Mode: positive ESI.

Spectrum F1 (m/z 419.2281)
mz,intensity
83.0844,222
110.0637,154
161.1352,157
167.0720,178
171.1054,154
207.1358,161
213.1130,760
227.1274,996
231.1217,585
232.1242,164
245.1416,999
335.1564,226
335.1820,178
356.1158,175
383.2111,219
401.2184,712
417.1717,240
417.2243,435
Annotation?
Best ion formula, uncertain: C21H31N4O5+. A better scan would help confirm this. Estimated probability 0.81. Eluted at 3.9 min.
Peak assignments: 83.0844 = C6H11+; 167.0720 = C12H9N+•; 207.1358 = C11H17N3O+•; 213.1130 = C12H13N4+; 227.1274 = C12H19O4+; 231.1217 = C11H19O5+; 245.1416 = C15H19NO2+•; 335.1820 = C17H25N3O4+•; 401.2184 = C21H29N4O4+ (loss of H2O)

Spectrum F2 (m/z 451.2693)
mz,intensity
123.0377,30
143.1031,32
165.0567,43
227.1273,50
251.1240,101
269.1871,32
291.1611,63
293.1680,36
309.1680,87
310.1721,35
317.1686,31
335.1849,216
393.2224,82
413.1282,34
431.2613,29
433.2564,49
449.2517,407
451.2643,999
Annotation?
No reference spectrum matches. Formula: undetermined. Eluted at 3.9 min.

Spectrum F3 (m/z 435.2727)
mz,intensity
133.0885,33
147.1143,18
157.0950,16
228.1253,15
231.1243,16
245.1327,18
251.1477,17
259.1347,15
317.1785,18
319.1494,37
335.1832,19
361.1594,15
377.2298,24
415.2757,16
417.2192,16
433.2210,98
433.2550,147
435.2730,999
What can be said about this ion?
Best ion formula, uncertain: C25H39O6+. A better scan would help confirm this. Eluted at 3.9 min.

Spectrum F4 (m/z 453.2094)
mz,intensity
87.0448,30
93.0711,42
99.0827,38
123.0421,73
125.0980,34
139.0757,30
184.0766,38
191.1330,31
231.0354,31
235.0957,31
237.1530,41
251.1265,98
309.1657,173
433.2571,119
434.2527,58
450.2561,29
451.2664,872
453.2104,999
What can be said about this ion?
Best ion formula, uncertain: C21H34NaO9+. This ion alone may not settle the call. Eluted at 3.9 min.

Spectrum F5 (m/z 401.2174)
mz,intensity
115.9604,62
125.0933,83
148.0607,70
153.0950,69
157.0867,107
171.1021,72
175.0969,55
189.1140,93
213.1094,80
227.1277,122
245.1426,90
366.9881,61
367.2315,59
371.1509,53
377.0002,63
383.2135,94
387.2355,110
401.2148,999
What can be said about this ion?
Best ion formula, uncertain: C20H33O8+. Eluted at 4.0 min.

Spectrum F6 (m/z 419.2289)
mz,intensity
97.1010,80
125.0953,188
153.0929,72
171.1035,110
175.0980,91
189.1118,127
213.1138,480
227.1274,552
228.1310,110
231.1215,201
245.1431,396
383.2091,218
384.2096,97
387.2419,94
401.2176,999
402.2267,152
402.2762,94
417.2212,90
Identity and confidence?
Best ion formula, uncertain: C21H31N4O5+. A better scan would help confirm this. Estimated probability 0.81. Eluted at 4.0 min.
Peak assignments: 97.1010 = C7H13+; 125.0953 = C8H13O+; 171.1035 = C12H13N+•; 175.0980 = C9H11N4+; 189.1118 = C9H17O4+; 213.1138 = C12H13N4+; 227.1274 = C12H19O4+; 231.1215 = C11H19O5+; 401.2176 = C21H29N4O4+ (loss of H2O); 402.2267 = C21H30N4O4+•

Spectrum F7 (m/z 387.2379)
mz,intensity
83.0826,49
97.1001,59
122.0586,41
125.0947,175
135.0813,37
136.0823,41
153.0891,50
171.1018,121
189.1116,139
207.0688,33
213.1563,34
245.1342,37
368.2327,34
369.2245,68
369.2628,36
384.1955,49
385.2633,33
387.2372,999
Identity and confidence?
Best ion formula, uncertain: C20H35O7+. Eluted at 4.0 min.

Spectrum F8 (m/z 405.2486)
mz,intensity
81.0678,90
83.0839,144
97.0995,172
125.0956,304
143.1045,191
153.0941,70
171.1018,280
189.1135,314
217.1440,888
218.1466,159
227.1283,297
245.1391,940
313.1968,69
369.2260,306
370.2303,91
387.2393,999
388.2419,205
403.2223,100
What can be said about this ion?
Best ion formula, uncertain: C20H37O8+. A better scan would help confirm this. Eluted at 4.0 min.

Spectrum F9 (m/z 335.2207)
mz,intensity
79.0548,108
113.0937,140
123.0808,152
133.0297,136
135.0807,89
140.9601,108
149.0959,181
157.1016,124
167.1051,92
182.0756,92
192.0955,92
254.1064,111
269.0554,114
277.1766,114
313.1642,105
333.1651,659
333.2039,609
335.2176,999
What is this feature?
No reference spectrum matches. Formula: undetermined. Fragments with one fitting formula: 157.1016 C12H13+, 149.0959 C10H13O+, 135.0807 C9H11O+, 123.0808 C8H11O+, 79.0548 C6H7+. Eluted at 4.0 min.

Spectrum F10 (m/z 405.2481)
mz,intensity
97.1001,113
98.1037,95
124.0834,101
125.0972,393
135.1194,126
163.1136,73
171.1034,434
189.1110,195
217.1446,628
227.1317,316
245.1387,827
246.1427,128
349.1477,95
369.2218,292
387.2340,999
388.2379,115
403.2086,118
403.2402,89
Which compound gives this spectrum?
Best ion formula, uncertain: C20H37O8+. A better scan would help confirm this. Eluted at 4.0 min.

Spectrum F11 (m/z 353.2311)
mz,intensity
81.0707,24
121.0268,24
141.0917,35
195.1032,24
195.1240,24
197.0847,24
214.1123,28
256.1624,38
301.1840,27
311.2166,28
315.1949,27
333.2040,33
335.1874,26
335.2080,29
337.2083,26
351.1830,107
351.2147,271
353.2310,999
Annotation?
Best ion formula, uncertain: C20H33O5+. A better scan would help confirm this. Eluted at 4.0 min.

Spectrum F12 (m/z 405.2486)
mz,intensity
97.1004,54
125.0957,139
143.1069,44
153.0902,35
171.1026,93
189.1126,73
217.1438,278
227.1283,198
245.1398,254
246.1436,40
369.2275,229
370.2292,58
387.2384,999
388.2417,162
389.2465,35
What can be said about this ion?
Best ion formula, uncertain: C20H37O8+. Eluted at 4.0 min.
Peak assignments: 97.1004 = C7H13+; 125.0957 = C8H13O+; 143.1069 = C8H15O2+; 189.1126 = C9H17O4+; 217.1438 = C11H21O4+; 227.1283 = C12H19O4+; 369.2275 = C20H33O6+ (loss of 2 H2O); 387.2384 = C20H35O7+ (loss of H2O)

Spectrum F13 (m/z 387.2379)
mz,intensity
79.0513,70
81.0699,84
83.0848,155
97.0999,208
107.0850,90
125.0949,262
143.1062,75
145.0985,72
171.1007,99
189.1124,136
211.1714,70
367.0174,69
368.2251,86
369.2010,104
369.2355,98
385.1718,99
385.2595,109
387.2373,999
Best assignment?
Best ion formula, uncertain: C20H35O7+. A better scan would help confirm this. Eluted at 4.0 min.

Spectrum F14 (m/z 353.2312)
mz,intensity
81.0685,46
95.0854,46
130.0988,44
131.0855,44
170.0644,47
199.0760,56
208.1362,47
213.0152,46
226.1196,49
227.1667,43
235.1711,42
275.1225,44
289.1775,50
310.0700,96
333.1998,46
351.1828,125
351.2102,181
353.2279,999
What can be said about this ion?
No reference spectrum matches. Formula: undetermined. Fragments with one fitting formula: 131.0855 C10H11+, 95.0854 C7H11+. Eluted at 4.0 min.

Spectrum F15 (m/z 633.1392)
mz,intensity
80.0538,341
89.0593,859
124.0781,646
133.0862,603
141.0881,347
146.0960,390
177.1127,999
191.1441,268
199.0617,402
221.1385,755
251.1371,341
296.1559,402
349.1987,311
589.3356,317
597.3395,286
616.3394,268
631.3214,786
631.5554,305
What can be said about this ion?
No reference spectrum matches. Formula: undetermined. Fragments with one fitting formula: 146.0960 C10H12N+, 133.0862 C6H13O3+, 89.0593 C4H9O2+. Eluted at 4.1 min.

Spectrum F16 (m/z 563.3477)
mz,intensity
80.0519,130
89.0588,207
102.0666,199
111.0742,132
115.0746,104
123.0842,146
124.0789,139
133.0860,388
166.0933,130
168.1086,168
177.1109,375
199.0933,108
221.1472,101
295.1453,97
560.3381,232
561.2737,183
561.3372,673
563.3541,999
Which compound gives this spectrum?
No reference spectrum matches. Formula: undetermined. Fragments with one fitting formula: 133.0860 C6H13O3+, 89.0588 C4H9O2+. Eluted at 4.1 min.

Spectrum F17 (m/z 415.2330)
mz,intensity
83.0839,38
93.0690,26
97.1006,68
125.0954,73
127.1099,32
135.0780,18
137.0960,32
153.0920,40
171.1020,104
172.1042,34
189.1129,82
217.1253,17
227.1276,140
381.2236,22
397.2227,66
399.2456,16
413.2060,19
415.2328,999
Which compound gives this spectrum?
Best ion formula, uncertain: C21H35O8+. Estimated probability 0.51. Eluted at 4.1 min.
Peak assignments: 93.0690 = C7H9+; 97.1006 = C7H13+; 125.0954 = C8H13O+; 137.0960 = C9H13O+; 171.1020 = C9H15O3+; 227.1276 = C12H19O4+; 397.2227 = C21H33O7+ (loss of H2O); 415.2328 = precursor

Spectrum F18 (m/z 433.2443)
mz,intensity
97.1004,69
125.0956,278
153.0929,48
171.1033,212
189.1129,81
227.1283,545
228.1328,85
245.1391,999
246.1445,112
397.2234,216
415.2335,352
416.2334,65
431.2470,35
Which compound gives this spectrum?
Best ion formula, uncertain: C21H37O9+. A better scan would help confirm this. Eluted at 4.1 min.

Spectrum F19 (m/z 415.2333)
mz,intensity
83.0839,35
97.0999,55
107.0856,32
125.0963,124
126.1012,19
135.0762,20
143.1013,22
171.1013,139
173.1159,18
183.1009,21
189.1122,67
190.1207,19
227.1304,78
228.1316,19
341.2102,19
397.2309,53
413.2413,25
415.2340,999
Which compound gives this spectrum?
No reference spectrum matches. Formula: undetermined. Fragments with one fitting formula: 171.1013 C9H15O3+, 125.0963 C8H13O+, 107.0856 C8H11+. Eluted at 4.1 min.

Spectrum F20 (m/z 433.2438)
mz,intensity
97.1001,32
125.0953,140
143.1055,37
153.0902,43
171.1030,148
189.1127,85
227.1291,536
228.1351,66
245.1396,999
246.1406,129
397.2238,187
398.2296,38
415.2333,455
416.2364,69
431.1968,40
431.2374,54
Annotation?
Best ion formula, uncertain: C21H37O9+. A better scan would help confirm this. Eluted at 4.1 min.

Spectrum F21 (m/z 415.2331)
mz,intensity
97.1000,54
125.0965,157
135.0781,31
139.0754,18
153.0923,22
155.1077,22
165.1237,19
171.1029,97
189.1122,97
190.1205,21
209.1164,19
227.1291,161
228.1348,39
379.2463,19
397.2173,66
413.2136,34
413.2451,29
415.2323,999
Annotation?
Best ion formula, uncertain: C21H35O8+. This ion alone may not settle the call. Eluted at 4.2 min.

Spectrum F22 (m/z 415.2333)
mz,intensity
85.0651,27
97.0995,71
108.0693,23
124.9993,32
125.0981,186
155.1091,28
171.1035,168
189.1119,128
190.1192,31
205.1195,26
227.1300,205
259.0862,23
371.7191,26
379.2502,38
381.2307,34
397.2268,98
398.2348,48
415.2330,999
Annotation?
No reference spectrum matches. Formula: undetermined. Fragments with one fitting formula: 85.0651 C5H9O+. Eluted at 4.2 min.

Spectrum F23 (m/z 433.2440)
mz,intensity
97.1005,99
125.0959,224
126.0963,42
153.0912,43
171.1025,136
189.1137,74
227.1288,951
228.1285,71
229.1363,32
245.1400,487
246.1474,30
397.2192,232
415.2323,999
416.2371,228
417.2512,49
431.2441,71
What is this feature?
Best ion formula, uncertain: C21H37O9+. A better scan would help confirm this. Eluted at 4.2 min.

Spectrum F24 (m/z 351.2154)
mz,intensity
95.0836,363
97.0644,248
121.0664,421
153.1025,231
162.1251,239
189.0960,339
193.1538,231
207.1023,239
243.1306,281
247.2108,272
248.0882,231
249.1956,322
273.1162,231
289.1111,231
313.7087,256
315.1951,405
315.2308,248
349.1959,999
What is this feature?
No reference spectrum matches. Formula: undetermined. Fragments with one fitting formula: 153.1025 C8H13N2O+. Eluted at 4.3 min.

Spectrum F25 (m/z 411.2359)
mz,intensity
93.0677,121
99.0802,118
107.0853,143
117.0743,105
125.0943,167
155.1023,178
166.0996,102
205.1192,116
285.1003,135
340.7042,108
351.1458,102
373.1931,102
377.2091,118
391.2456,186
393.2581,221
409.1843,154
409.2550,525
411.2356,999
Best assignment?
Best ion formula, uncertain: C22H35O7+. A better scan would help confirm this. Some main peaks are unassigned, so the spectrum may be mixed. Eluted at 4.3 min.
